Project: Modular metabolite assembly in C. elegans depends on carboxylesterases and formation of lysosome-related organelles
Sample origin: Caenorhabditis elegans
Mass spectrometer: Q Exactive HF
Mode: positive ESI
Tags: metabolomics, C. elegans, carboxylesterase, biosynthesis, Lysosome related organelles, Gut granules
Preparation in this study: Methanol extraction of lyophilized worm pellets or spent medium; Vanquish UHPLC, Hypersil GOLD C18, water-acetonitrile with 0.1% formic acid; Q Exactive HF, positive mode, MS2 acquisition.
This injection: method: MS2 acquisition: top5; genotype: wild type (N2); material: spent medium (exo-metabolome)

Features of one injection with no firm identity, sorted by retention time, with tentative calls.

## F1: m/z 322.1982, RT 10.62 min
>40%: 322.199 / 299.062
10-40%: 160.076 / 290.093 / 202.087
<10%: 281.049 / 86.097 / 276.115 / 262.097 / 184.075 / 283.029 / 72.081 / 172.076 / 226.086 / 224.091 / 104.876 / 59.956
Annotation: By mass alone: 86.097 C5H12N+, 72.081 C4H10N+. No confident formula. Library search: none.

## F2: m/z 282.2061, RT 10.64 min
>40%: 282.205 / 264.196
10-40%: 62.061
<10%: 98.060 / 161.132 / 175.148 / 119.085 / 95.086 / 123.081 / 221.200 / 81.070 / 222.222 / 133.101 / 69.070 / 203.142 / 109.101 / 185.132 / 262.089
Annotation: Precursor loses H2O to 264.196. By mass alone: 123.081 C8H11O+, 98.060 C5H8NO+, 95.086 C7H11+, 81.070 C6H9+. No confident formula. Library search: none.

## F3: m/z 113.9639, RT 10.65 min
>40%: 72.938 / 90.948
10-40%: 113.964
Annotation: Reads as iron adduct ion (FeC2H4NO+). (p = 0.97)

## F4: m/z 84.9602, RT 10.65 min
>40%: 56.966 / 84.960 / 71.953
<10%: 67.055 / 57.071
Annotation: Likely inorganic or metal-containing ion. (p = 0.80)

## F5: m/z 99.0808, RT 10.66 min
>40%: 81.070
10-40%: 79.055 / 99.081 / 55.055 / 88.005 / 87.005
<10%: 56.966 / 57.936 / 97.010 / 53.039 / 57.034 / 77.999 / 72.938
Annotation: C6H11O+; most likely C6H10O as [M+H]+. No structure assigned. (p = 0.79).
Assigned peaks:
53.039 = C4H5+ (loss of C2H6O)
55.055 = C4H7+ (loss of C2H4O)
81.070 = C6H9+ (loss of H2O)
99.081 = C6H11O+ (precursor)

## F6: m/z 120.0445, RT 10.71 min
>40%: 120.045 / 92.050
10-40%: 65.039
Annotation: [M+H-H2O]+ of C7H7NO2; probably 2-Aminobenzoic acid, Nc1ccccc1C(=O)O or a near isomer. (p = 0.74).
Assigned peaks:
65.039 = C5H5+ (loss of C2HNO)
92.050 = C6H6N+ (loss of CO)
120.045 = C7H6NO+ (precursor)
Structure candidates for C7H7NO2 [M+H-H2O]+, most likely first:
2-Aminobenzoic acid, Nc1ccccc1C(=O)O 0.23
something else 0.77

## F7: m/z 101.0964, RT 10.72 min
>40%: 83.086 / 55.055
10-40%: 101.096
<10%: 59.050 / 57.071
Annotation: C6H13O+; most likely C6H12O as [M+H]+. No structure assigned. (p = 0.74).
Assigned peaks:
55.055 = C4H7+ (loss of C2H6O)
59.050 = C3H7O+ (loss of C3H6)
83.086 = C6H11+ (loss of H2O)
101.096 = C6H13O+ (precursor)

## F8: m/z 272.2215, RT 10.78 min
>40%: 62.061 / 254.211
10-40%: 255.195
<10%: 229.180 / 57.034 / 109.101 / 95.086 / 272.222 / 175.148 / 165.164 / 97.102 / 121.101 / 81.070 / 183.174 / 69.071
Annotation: C15H30NO3+; most likely C15H29NO3 as [M+H]+. No structure assigned. (p = 0.85).
Assigned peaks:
57.034 = C3H5O+
62.061 = C2H8NO+
95.086 = C7H11+ (loss of C8H19NO3)
109.101 = C8H13+ (loss of C7H17NO3)
229.180 = C13H25O3+ (loss of C2H5N)
272.222 = C15H30NO3+ (precursor)
Structure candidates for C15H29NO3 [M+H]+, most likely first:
CC(=O)CCCCCCCCCCC(=O)NCCO (in silico) 0.14
something else 0.86

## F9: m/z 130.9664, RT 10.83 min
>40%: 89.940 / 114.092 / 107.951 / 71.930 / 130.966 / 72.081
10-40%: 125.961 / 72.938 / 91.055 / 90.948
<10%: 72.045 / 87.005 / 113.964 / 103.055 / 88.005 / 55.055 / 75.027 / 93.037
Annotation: Likely inorganic or metal-containing ion. (p = 0.80)

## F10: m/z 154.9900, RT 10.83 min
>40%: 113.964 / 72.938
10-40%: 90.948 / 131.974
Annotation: Likely inorganic or metal-containing ion. (p = 0.80)

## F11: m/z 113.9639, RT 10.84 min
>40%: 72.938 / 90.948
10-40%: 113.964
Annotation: Reads as iron adduct ion (FeC2H4NO+). (p = 0.97)

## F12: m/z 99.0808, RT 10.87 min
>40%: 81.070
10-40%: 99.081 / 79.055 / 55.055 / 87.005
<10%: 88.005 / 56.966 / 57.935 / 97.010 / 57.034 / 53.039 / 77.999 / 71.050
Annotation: C6H11O+; most likely C6H10O as [M+H]+. No structure assigned. (p = 0.79).
Assigned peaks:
55.055 = C4H7+ (loss of C2H4O)
57.034 = C3H5O+ (loss of C3H6)
81.070 = C6H9+ (loss of H2O)
99.081 = C6H11O+ (precursor)
Structure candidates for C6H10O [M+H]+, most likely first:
Cyclohexanone, O=C1CCCCC1 0.10
something else 0.90

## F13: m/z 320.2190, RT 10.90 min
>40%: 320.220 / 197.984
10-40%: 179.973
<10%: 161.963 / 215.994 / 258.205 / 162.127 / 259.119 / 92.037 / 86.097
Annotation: Composition C17H31NNaO3+; not identified further. This ion alone may not settle the call.

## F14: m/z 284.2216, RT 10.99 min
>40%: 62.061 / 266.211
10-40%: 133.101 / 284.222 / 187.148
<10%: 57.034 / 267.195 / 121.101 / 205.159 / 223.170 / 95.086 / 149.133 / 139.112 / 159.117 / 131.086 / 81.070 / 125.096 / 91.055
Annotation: C16H30NO3+; most likely C16H29NO3 as [M+H]+. No structure assigned. (p = 0.86).
Assigned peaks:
57.034 = C3H5O+
62.061 = C2H8NO+
95.086 = C7H11+ (loss of C9H19NO3)
121.101 = C9H13+ (loss of C7H17NO3)
133.101 = C10H13+ (loss of C6H17NO3)
187.148 = C14H19+ (loss of C2H11NO3)
205.159 = C14H21O+ (loss of C2H9NO2)
223.170 = C14H23O2+ (loss of C2H7NO)
266.211 = C16H28NO2+ (loss of H2O)
284.222 = C16H30NO3+ (precursor)

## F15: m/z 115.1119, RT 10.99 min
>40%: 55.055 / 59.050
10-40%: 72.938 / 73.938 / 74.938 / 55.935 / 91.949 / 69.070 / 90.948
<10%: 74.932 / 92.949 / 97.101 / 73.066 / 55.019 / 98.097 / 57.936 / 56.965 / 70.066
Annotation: C7H15O+; most likely C7H14O as [M+H]+. No structure assigned. (p = 0.85).
Assigned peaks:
55.055 = C4H7+ (loss of C3H8O)
59.050 = C3H7O+ (loss of C4H8)
69.070 = C5H9+ (loss of C2H6O)
73.066 = C4H9O+ (loss of C3H6)
97.101 = C7H13+ (loss of H2O)
Structure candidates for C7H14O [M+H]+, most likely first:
5-Methyl-2-hexanone, CC(=O)CCC(C)C 0.20
Heptanal, CCCCCCC=O 0.09
4-methyl-2-hexanone, CCC(C)CC(C)=O 0.06
3-Heptanone, CCCCC(=O)CC 0.05
5-Methylhexan-3-one, CCC(=O)CC(C)C 0.03
something else 0.57
